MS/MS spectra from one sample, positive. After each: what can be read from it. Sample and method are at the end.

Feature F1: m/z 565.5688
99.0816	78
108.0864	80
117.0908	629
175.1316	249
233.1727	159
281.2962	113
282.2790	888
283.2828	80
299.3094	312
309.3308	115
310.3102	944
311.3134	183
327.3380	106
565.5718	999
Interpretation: Tentative formulas, best first: C36H73N2O2+, score 0.21. Retention time: 8.9 min.

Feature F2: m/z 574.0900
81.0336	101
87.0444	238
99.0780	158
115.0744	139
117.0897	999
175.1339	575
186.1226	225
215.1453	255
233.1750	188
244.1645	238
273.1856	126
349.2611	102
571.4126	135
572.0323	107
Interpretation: By mass alone: 87.0444 C4H7O2+, 81.0336 C5H5O+. Retention time: 8.9 min.

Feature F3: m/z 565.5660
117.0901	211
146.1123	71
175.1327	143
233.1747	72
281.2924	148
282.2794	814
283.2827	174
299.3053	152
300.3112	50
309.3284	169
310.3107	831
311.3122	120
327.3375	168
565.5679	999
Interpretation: [M+H]+ of C36H72N2O2; probably N-[2-(hexadecanoylamino)ethyl]octadecanamide, CCCCCCCCCCCCCCCCCC(=O)NCCNC(=O)CCCCCCCCCCCCCCC or a near isomer. Class: Fatty Acyls. (p = 0.78). Retention time: 9.0 min.
Structure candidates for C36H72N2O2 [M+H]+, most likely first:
N-[2-(hexadecanoylamino)ethyl]octadecanamide, CCCCCCCCCCCCCCCCCC(=O)NCCNC(=O)CCCCCCCCCCCCCCC (78%)
none of these (22%)

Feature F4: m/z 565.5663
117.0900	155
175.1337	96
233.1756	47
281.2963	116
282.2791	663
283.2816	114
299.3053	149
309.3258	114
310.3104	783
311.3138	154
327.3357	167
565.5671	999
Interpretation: [M+H]+ of C36H72N2O2; probably N-[2-(hexadecanoylamino)ethyl]octadecanamide, CCCCCCCCCCCCCCCCCC(=O)NCCNC(=O)CCCCCCCCCCCCCCC or a near isomer. Class: Fatty Acyls. (p = 0.78). Retention time: 9.0 min.
Structure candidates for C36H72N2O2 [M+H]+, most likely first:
N-[2-(hexadecanoylamino)ethyl]octadecanamide, CCCCCCCCCCCCCCCCCC(=O)NCCNC(=O)CCCCCCCCCCCCCCC (78%)
none of these (22%)

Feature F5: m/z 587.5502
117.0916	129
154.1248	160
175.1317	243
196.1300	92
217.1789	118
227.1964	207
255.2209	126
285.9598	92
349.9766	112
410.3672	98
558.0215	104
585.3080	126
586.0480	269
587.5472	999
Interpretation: Ion formula C36H72N2NaO2+; adduct and structure open. Another ion of the same compound would help confirm this. Retention time: 9.0 min.

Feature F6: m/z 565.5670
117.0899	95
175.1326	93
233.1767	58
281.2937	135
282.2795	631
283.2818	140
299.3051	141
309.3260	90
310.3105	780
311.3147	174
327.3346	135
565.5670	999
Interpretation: Fragment formulas: 310.3105 C20H40NO+, 299.3051 C18H39N2O+, 282.2795 C18H36NO+, 281.2937 C18H37N2+. [M+H]+ of C36H72N2O2; probably N-[2-(hexadecanoylamino)ethyl]octadecanamide, CCCCCCCCCCCCCCCCCC(=O)NCCNC(=O)CCCCCCCCCCCCCCC or a near isomer. (p = 0.72). Retention time: 9.0 min.
Structure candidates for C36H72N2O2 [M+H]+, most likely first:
N-[2-(hexadecanoylamino)ethyl]octadecanamide, CCCCCCCCCCCCCCCCCC(=O)NCCNC(=O)CCCCCCCCCCCCCCC (72%)
none of these (28%)

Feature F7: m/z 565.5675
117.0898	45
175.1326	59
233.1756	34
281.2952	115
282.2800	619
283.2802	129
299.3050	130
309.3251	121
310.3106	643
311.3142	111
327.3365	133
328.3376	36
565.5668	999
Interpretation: [M+H]+ of C36H72N2O2; probably N-[2-(hexadecanoylamino)ethyl]octadecanamide, CCCCCCCCCCCCCCCCCC(=O)NCCNC(=O)CCCCCCCCCCCCCCC or a near isomer. Class: Fatty Acyls. (p = 0.73). Retention time: 9.0 min.
Structure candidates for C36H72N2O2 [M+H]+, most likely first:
N-[2-(hexadecanoylamino)ethyl]octadecanamide, CCCCCCCCCCCCCCCCCC(=O)NCCNC(=O)CCCCCCCCCCCCCCC (73%)
none of these (27%)

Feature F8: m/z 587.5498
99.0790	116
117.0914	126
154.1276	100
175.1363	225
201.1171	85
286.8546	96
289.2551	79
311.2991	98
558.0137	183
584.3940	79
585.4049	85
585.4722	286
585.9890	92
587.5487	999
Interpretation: Tentative composition C36H72N2NaO2+. Another ion of the same compound would help confirm this. Retention time: 9.0 min.

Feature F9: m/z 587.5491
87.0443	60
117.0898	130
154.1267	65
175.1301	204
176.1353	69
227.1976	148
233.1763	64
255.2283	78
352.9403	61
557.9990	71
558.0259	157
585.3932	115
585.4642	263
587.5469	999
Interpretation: Tentative composition C36H72N2NaO2+. Another ion of the same compound would help confirm this. Retention time: 9.0 min.

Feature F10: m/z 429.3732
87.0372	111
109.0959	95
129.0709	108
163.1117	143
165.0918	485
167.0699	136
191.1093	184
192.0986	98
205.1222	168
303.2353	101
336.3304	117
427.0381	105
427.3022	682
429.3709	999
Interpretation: Ion formula C29H49O2+; adduct and structure open. A better scan would help confirm this. Retention time: 9.1 min.

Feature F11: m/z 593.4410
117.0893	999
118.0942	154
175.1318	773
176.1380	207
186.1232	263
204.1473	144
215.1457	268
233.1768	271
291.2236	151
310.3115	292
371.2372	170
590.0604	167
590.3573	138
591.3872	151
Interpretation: Tentative composition C30H61N2O9+. A better scan would help confirm this. Retention time: 9.1 min.

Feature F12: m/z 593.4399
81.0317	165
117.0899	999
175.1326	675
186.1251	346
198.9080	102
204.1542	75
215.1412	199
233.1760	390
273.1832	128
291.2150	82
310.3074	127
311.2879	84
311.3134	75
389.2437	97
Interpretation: A weak lead: HexCer 24:1;O3, C30H57NO9, [M+NH4]+. A better scan would help confirm this. (p = 0.66). Retention time: 9.1 min.

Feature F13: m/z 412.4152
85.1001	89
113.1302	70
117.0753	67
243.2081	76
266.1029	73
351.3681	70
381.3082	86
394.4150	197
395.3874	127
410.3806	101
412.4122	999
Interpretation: Main product ions: 395.3874 C26H51O2+, 85.1001 C6H13+. Tentative composition C26H54NO2+. Retention time: 9.2 min.

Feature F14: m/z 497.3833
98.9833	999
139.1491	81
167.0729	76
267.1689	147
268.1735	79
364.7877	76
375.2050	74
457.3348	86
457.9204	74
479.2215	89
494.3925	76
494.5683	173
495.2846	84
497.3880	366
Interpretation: No annotation. Retention time: 9.2 min.

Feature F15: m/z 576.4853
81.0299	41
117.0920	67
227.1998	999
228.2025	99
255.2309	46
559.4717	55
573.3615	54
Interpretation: C32H66NO7+; most likely C32H62O7 as [M+NH4]+. No structure assigned. A better scan would help confirm this. (p = 0.72). Retention time: 9.2 min.
Structure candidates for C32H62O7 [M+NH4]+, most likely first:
CCCCCCCCCCCC(=O)OCCOCCOCCOCCOC(=O)CCCCCCCCCCC (24%)
none of these (76%)

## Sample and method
Organism: Homo sapiens
Acquired on: maXis impact HD
Study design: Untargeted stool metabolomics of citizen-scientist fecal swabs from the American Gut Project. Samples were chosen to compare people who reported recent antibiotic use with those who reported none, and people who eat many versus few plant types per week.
Material: stool (fecal swab)
Method: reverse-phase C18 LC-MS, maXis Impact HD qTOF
Extract: 90% ethanol-water
Title: American Gut Phase 1 - Metabolomics
Tags: human, stool, fecal, metabolome
